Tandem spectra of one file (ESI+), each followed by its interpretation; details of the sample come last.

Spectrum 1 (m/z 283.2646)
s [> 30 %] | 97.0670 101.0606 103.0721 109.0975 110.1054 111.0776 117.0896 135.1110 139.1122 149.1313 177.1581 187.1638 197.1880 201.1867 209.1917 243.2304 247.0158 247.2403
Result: Ion formula probably C18H35O2+. Much of the strong signal is not assigned to this ion. Eluted at 1.4 min.

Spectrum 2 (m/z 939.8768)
w [≤ 10 %] | 97.1018 [C7H13+] 123.1182 141.1163 165.1619 [C12H21+] 247.2439 269.7189 307.7407 523.3806 599.5018 [C39H67O4+] 605.5458 [C39H73O4+] 886.7620 887.7988
m [10–30 %] | 265.2528 [C18H33O+] 604.5300 621.5432 [C39H73O5+] 883.7794 885.7918
s [> 30 %] | 603.5314 [C39H71O4+]
Result: C62H115O5+; most likely C62H116O6 as [M+H-H2O]+. No structure assigned. Eluted at 8.5 min.

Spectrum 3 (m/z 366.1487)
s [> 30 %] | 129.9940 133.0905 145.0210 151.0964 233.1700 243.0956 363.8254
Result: Ion formula probably C16H25NNaO7+. Another ion of the same compound would help confirm this. Eluted at 9.7 min.

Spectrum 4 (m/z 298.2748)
w [≤ 10 %] | 114.8684 139.1101 [C9H15O+] 165.1619 [C12H21+] 177.0953 191.1615 220.2128 237.2203 [C16H29O+] 240.2354 257.2029 259.2435
m [10–30 %] | 103.0761 [C5H11O2+] 109.1003 [C8H13+] 239.2371 [C16H31O+] 258.2474 275.2579 276.2580 282.1455
s [> 30 %] | 257.2467 [C16H33O2+]
Result: Ion formula probably C18H36NO2+. A better scan would help confirm this. Eluted at 1.5 min.

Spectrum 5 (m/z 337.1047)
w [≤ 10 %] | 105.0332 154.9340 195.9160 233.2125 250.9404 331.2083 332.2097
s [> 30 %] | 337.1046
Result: Ion formula probably C18H18NaO5+. Another ion of the same compound would help confirm this. Eluted at 4.0 min.

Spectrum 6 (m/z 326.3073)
w [≤ 10 %] | 98.1055 109.0990 [C8H13+] 131.1047 [C7H15O2+] 149.1301 [C11H17+] 155.1790 [C11H23+] 165.1609 [C12H21+] 167.1814 173.1514 [C10H21O2+] 206.0535 249.2569 [C18H33+] 253.1654 257.0713
m [10–30 %] | 111.1152 [C8H15+] 267.2659 [C18H35O+] 286.2799 303.2891 304.2938
s [> 30 %] | 285.2789 [C18H37O2+]
Result: Ion formula probably C20H40NO2+. Eluted at 2.7 min.

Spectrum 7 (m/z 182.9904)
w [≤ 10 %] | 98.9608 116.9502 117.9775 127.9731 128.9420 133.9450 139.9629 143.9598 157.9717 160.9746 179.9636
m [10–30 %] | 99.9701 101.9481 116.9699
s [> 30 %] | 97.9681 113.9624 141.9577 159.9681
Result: Reads as inorganic or metal-containing ion. Eluted at 10.0 min.

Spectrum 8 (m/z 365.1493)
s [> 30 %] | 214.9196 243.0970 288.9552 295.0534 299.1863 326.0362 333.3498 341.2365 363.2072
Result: Ion formula probably C19H22N2NaO4+. Another ion of the same compound would help confirm this. Eluted at 4.6 min.

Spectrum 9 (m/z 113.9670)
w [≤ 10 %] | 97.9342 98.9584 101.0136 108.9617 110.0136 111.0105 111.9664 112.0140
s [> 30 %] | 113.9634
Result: Reads as inorganic or metal-containing ion. A better scan would help confirm this. Eluted at 9.9 min.

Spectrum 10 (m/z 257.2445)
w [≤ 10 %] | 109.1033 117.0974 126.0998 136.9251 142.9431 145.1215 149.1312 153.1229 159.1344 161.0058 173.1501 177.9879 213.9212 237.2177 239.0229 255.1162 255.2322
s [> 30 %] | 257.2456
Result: Ion formula probably C16H33O2+. A better scan would help confirm this. Eluted at 1.4 min.

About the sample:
Species: Homo sapiens
Mass spectrometer: maXis
Sample metadata: material: skin swab
Study: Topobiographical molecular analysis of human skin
